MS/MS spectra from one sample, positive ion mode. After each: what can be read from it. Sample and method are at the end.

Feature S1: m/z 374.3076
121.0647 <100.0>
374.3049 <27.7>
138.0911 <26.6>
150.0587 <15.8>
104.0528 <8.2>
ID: Low-mass fragments fit 138.0911 C8H12NO+, 121.0647 C8H9O+. RT 5.5 min.

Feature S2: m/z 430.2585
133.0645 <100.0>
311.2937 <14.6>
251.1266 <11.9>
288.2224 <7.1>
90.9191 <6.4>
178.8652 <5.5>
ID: Ranked ion formulas (unconfirmed): C25H36NO5+, score 0.41. RT 5.2 min.

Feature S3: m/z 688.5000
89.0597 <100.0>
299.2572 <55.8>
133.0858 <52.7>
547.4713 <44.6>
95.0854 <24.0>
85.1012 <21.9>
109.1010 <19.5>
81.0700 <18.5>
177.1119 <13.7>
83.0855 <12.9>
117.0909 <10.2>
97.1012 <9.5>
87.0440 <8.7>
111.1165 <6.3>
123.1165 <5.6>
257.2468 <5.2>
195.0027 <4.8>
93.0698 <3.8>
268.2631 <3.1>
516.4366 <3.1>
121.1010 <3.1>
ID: Ranked ion formulas (unconfirmed): C37H70NO10+, score 0.52. If right, neutral C37H66O10, [M+NH4]+. If C37H70NO10+: peaks explained: 547.4713 C35H63O4+, 299.2572 C18H35O3+, 257.2468 C16H33O2+, 123.1165 C9H15+, 117.0909 C6H13O2+, 111.1165 C8H15+, 109.1010 C8H13+, 97.1012 C7H13+, 95.0854 C7H11+, 87.0440 C4H7O2+, 85.1012 C6H13+, 83.0855 C6H11+, 81.0700 C6H9+. RT 5.4 min.

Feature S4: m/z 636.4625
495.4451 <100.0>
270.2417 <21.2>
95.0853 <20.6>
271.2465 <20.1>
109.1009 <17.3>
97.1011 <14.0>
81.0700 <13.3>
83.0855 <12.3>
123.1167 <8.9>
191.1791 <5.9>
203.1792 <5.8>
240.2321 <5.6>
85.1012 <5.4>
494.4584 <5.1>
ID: Ion formula C33H67NO8P+; adduct and structure open. RT 5.0 min.

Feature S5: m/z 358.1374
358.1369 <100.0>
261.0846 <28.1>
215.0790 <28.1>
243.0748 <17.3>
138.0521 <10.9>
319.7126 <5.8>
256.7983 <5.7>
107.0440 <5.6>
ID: Tentative composition C16H19F3N3O3+. (p = 0.57). RT 3.5 min.
Peak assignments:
  138.0521 C5H7F3N+
  215.0790 C10H10F3N2+
  261.0846 C11H12F3N2O2+ (loss of C5H7NO)
  358.1369 C16H19F3N3O3+ precursor

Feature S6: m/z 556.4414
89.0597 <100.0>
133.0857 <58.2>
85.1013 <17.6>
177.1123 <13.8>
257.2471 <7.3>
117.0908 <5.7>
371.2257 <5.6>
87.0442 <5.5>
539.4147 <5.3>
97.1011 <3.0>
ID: Tentatively Octaethylene glycol monododecyl ether, CCCCCCCCCCCCOCCOCCOCCOCCOCCOCCOCCOCCO or a related isomer (C28H58O9, [M+NH4]+). Class: Organooxygen compounds. (p = 0.58). RT 5.5 min.
Possible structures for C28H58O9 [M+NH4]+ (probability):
  58% Octaethylene glycol monododecyl ether, CCCCCCCCCCCCOCCOCCOCCOCCOCCOCCOCCOCCO
  42% not listed
Peak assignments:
  85.1013 C6H13+
  87.0442 C4H7O2+
  89.0597 C4H9O2+
  117.0908 C6H13O2+
  133.0857 C6H13O3+
  177.1123 C8H17O4+
  257.2471 C16H33O2+
  371.2257 C16H35O9+
  539.4147 C28H59O9+ (loss of NH3)

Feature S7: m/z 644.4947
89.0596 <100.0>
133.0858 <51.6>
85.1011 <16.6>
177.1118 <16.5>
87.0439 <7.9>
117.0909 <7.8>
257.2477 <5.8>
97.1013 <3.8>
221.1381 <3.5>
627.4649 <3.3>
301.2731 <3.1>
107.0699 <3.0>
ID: Tentatively CCCCCCCCCCCCOCCOCCOCCOCCOCCOCCOCCOCCOCCOCCO or a related isomer (C32H66O11, [M+NH4]+). Class: Organooxygen compounds. (p = 0.67). RT 5.4 min.
Possible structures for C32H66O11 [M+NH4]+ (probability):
  67% CCCCCCCCCCCCOCCOCCOCCOCCOCCOCCOCCOCCOCCOCCO
  3% CC(C)CC(C)CC(CC(C)C)OCCOCCOCCOCCOCCOCCOCCOCCOCCOCCO
  30% not listed
Peak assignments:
  85.1011 C6H13+
  87.0439 C4H7O2+
  89.0596 C4H9O2+
  117.0909 C6H13O2+
  133.0858 C6H13O3+
  177.1118 C8H17O4+
  257.2477 C16H33O2+

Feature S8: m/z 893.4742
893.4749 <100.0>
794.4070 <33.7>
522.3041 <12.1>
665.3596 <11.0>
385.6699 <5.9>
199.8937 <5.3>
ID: C43H66N8NaO11+; most likely C43H66N8O11 as [M+Na]+. No structure assigned. This ion alone may not settle the call. (p = 0.75). RT 3.0 min.

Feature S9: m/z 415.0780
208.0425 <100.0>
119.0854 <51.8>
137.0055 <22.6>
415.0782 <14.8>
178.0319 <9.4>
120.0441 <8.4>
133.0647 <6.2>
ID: Tentative composition C20H19N2O4S2+. (p = 0.77). RT 5.1 min.
Peak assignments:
  119.0854 C9H11+
  120.0441 C7H6NO+
  133.0647 C9H9O+
  137.0055 C7H5OS+
  178.0319 C9H8NOS+
  208.0425 C10H10NO2S+
  415.0782 C20H19N2O4S2+ precursor

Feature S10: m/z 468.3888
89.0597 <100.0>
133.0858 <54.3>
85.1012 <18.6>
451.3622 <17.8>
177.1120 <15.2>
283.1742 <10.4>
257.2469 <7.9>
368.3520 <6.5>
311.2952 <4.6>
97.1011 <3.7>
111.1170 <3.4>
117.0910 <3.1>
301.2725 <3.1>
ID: C24H54NO7+; most likely C24H50O7 as [M+NH4]+. No structure assigned. Class: Organooxygen compounds. (p = 0.81). RT 5.5 min.
Possible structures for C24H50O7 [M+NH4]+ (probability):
  38% Hexaethylene glycol monododecyl ether, CCCCCCCCCCCCOCCOCCOCCOCCOCCOCCO
  5% CCCCCCCCCCC(C)OCCOCCOCCOCCOCCOCCO (in silico)
  57% not listed
Peak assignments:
  85.1012 C6H13+
  257.2469 C16H33O2+
  283.1742 C12H27O7+
  368.3520 C23H46NO2+
  451.3622 C24H51O7+ (loss of NH3)

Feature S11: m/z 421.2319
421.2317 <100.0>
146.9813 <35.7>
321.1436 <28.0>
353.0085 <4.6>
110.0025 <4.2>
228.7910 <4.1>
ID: Tentatively Tri(butoxyethyl)phosphate, CCCCOCCOP(=O)(OCCOCCCC)OCCOCCCC (C18H39O7P, [M+Na]+). Class: Organic phosphoric acids and derivatives. (p = 0.51). RT 5.3 min.
Possible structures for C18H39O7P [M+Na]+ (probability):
  60% Tri(butoxyethyl)phosphate, CCCCOCCOP(=O)(OCCOCCCC)OCCOCCCC
  6% 2-[2-(2-dodecoxyethoxy)ethoxy]ethyl dihydrogen phosphate, CCCCCCCCCCCCOCCOCCOCCOP(=O)(O)O
  34% not listed
Peak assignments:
  146.9813 C2H5NaO4P+
  321.1436 C12H27NaO6P+
  421.2317 C18H39NaO7P+ precursor

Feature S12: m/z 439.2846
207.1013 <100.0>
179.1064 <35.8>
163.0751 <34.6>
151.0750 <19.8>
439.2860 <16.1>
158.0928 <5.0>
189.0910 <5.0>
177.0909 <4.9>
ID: Unassigned. RT 5.2 min.

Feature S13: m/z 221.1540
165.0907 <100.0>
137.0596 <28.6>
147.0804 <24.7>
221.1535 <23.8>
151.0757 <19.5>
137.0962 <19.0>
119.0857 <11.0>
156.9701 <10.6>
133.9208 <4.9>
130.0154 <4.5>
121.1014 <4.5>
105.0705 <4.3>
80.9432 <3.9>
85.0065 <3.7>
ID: Tentatively 2,6-Di-tert-butyl-1,4-benzoquinone, CC(C)(C)C1=CC(=O)C=C(C(C)(C)C)C1=O (C14H20O2, [M+H]+). (p = 0.63). RT 5.1 min.
Possible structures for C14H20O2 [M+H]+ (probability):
  63% 2,6-Di-tert-butyl-1,4-benzoquinone, CC(C)(C)C1=CC(=O)C=C(C(C)(C)C)C1=O
  7% CC(C)(C)C1=CC(=O)C(C(C)(C)C)=CC1=O
  6% 2,2,5,7,8-Pentamethyl-6-chromanol, Cc1c(C)c2c(c(C)c1O)CCC(C)(C)O2
  4% 2,6-di(butan-2-yl)cyclohexa-2,5-diene-1,4-dione, CCC(C)C1=CC(=O)C=C(C(C)CC)C1=O
  20% not listed
Peak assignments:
  105.0705 C8H9+
  119.0857 C9H11+
  121.1014 C9H13+
  137.0596 C8H9O2+ (loss of C6H12)
  137.0962 C9H13O+ (loss of C5H8O)
  147.0804 C10H11O+ (loss of C4H10O)
  151.0757 C9H11O2+ (loss of C5H10)
  165.0907 C10H13O2+ (loss of C4H8)
  221.1535 C14H21O2+ precursor

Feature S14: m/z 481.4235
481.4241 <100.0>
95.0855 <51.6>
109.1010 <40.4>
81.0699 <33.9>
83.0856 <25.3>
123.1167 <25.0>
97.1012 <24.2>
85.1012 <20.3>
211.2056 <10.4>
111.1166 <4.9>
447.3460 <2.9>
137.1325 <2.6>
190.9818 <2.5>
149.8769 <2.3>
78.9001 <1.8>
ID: Tentative composition C30H57O4+. RT 5.5 min.
Peak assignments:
  81.0699 C6H9+
  83.0856 C6H11+
  85.1012 C6H13+
  95.0855 C7H11+
  97.1012 C7H13+
  109.1010 C8H13+
  111.1166 C8H15+
  123.1167 C9H15+
  137.1325 C10H17+
  211.2056 C14H27O+
  481.4241 C30H57O4+ precursor

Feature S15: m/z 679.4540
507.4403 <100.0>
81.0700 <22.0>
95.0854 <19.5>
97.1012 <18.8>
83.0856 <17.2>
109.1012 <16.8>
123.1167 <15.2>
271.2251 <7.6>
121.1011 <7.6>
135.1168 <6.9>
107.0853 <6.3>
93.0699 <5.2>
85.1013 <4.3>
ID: Tentative composition C35H68O10P+. RT 5.6 min.
Peak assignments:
  81.0700 C6H9+
  83.0856 C6H11+
  85.1013 C6H13+
  93.0699 C7H9+
  95.0854 C7H11+
  97.1012 C7H13+
  107.0853 C8H11+
  109.1012 C8H13+
  121.1011 C9H13+
  123.1167 C9H15+
  135.1168 C10H15+
  507.4403 C32H59O4+

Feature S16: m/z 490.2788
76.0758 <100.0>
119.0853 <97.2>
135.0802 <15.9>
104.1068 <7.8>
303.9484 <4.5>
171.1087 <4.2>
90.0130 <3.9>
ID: Ranked ion formulas (unconfirmed): C27H40NO7+, score 0.56. If C27H40NO7+: peaks explained: 135.0802 C9H11O+, 119.0853 C9H11+. RT 4.8 min.

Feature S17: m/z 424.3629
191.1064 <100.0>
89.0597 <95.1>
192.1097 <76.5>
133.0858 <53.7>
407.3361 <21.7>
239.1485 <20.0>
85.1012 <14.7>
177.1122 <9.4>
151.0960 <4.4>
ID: Ion formula C22H50NO6+; adduct and structure open. Class: Organooxygen compounds. (p = 0.99). RT 5.5 min.
Peak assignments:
  85.1012 C6H13+
  151.0960 C6H15O4+
  239.1485 C10H23O6+
  407.3361 C22H47O6+ (loss of NH3)

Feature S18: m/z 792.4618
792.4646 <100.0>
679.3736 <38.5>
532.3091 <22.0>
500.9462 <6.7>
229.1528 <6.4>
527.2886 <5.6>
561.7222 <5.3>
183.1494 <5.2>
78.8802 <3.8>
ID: Ion formula C40H63N7NaO8+; adduct and structure open. This scan alone may not settle the call. RT 3.4 min.

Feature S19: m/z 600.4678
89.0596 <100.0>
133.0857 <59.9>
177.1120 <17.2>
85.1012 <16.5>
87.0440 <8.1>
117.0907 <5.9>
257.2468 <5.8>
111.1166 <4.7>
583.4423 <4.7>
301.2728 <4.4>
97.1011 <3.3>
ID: Tentatively CCCCCCCCCCOCC(C)OCC(C)OCCOCCOCCOCCOCCOCCOCCO or a related isomer (C30H62O10, [M+NH4]+). Class: Organooxygen compounds. (p = 0.50). RT 5.4 min.
Possible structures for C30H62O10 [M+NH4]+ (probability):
  50% CCCCCCCCCCOCC(C)OCC(C)OCCOCCOCCOCCOCCOCCOCCO
  3% Polidocanol, CCCCCCCCCCCCOCCOCCOCCOCCOCCOCCOCCOCCOCCO
  47% not listed
Peak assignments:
  85.1012 C6H13+
  87.0440 C4H7O2+
  89.0596 C4H9O2+
  111.1166 C8H15+
  117.0907 C6H13O2+
  133.0857 C6H13O3+
  177.1120 C8H17O4+
  257.2468 C16H33O2+
  301.2728 C18H37O3+
  583.4423 C30H63O10+ (loss of NH3)

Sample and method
Species: Bacillus cereus
Acquired on: Q Exactive
Preparation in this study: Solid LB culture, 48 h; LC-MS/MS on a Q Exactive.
Sample metadata: medium: LB agar; strain: AH187; time: 48 h; genotype: cesPT mutant
Dataset: Baccereus
